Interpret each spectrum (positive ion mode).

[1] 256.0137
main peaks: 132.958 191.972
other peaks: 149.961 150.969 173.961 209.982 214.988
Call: Reads as inorganic or metal-containing ion. Estimated probability 0.80. tR 5.0 min.

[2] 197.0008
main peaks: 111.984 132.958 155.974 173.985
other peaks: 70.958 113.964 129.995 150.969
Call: Reads as inorganic or metal-containing ion. Estimated probability 0.80. tR 5.1 min.

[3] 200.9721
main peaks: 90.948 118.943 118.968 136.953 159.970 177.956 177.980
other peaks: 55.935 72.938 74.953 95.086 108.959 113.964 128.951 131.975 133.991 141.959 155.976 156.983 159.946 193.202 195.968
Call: Reads as inorganic or metal-containing ion. Estimated probability 0.80. tR 5.1 min.

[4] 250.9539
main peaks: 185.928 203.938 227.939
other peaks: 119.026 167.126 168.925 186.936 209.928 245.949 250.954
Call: Reads as inorganic or metal-containing ion. Estimated probability 0.80. tR 5.5 min.

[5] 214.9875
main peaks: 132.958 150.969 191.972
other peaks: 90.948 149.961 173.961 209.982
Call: Reads as inorganic or metal-containing ion. Estimated probability 0.80. tR 5.5 min.

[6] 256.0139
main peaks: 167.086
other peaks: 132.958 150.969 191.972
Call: Reads as inorganic or metal-containing ion. This scan alone may not settle the call. Estimated probability 0.78. tR 5.5 min.

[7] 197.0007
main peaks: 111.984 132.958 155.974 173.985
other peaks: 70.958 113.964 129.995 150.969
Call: Reads as inorganic or metal-containing ion. Estimated probability 0.80. tR 5.6 min.

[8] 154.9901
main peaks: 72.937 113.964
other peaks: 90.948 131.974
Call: Reads as inorganic or metal-containing ion. Estimated probability 0.80. tR 5.7 min.

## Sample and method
Organism or sample type: Clostridium coccoides
Mass spectrometer: Q Exactive
Material: bacterial culture
Time: 72 h
Extract: methanol-water 1:1
Method: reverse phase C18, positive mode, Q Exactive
Medium: PBS 1x enriched with chemical compounds
Setting: anaerobic
Study: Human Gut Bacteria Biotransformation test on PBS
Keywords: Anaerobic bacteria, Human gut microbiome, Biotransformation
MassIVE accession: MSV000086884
